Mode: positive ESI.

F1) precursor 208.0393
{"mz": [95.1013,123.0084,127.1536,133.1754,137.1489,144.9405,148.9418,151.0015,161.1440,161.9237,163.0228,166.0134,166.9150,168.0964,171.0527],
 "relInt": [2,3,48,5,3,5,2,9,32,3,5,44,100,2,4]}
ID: Likely inorganic or metal-containing ion. This scan alone may not settle the call. Eluted at 922 s.

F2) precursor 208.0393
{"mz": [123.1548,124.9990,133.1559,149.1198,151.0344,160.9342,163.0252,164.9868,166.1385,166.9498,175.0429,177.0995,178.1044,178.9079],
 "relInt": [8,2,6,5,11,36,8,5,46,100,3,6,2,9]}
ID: Likely inorganic or metal-containing ion. This scan alone may not settle the call. Eluted at 921 s.

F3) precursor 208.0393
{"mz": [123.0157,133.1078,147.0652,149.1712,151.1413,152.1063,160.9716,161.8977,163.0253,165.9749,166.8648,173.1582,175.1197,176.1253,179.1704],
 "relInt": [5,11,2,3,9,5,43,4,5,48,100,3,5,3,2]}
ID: Likely inorganic or metal-containing ion. This scan alone may not settle the call. Eluted at 925 s.

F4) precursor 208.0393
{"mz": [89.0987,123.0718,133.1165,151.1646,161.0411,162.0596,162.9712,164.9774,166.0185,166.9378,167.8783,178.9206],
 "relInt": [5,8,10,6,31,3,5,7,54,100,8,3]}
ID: Likely inorganic or metal-containing ion. This scan alone may not settle the call. Eluted at 931 s.

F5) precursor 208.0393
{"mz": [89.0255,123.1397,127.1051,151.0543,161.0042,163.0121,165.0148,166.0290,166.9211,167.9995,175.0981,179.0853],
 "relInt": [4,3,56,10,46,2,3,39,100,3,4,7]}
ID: Likely inorganic or metal-containing ion. This scan alone may not settle the call. Eluted at 926 s.

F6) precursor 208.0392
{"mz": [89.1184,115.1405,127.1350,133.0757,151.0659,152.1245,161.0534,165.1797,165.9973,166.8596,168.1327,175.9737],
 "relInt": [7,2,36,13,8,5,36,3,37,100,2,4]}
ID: Likely inorganic or metal-containing ion. This scan alone may not settle the call. Eluted at 927 s.

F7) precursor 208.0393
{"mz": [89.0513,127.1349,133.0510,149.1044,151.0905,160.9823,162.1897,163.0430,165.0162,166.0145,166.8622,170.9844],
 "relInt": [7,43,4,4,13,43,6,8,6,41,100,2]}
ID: Likely inorganic or metal-containing ion. This scan alone may not settle the call. Eluted at 924 s.

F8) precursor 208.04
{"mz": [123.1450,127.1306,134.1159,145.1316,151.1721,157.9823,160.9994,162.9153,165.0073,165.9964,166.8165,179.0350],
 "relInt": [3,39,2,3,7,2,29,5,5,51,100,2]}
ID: Likely inorganic or metal-containing ion. This scan alone may not settle the call. Eluted at 932 s.

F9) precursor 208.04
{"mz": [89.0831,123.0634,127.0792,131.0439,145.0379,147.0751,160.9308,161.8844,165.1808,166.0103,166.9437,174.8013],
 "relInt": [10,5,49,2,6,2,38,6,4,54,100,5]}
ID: Likely inorganic or metal-containing ion. This scan alone may not settle the call. Eluted at 933 s.

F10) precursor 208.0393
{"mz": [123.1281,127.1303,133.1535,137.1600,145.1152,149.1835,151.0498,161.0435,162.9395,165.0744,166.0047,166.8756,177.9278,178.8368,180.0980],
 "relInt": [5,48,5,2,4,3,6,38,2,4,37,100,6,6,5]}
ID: Likely inorganic or metal-containing ion. This scan alone may not settle the call. Eluted at 929 s.

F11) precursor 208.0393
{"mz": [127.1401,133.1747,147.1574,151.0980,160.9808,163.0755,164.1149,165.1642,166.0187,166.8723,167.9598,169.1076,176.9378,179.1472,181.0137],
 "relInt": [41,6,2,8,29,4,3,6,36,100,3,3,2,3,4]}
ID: Likely inorganic or metal-containing ion. This scan alone may not settle the call. Eluted at 938 s.

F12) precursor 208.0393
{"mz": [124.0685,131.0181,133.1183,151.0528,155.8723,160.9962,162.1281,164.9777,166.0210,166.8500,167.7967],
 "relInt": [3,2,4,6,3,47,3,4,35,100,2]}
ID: Likely inorganic or metal-containing ion. This scan alone may not settle the call. Eluted at 920 s.

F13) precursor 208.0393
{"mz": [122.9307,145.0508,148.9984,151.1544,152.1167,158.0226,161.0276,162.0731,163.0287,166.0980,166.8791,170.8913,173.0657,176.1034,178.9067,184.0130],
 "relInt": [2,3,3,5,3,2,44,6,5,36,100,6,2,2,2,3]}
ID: Likely inorganic or metal-containing ion. This scan alone may not settle the call. Eluted at 934 s.

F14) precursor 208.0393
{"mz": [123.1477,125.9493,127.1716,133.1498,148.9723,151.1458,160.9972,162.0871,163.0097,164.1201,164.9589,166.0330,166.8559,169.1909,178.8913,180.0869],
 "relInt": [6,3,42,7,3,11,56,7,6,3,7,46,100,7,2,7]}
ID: Likely inorganic or metal-containing ion. This scan alone may not settle the call. Eluted at 936 s.

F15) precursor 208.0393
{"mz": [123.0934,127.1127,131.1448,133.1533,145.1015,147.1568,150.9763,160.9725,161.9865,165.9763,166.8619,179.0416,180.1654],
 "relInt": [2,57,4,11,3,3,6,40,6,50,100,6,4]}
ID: Likely inorganic or metal-containing ion. This scan alone may not settle the call. Eluted at 935 s.

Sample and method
Organism: Thalassiosira pseudonana
Instrument: Thermo Scientific LTQ FT Ultra
Run details: method: reverse phase LC, LTQ FT Ultra, ESI positive; extract: 90:10 water:acetonitrile
Study: MetaboLights MTBLS144 - GNPS Dissolved organic matter produced by Thalassiosira pseudonana
Accession: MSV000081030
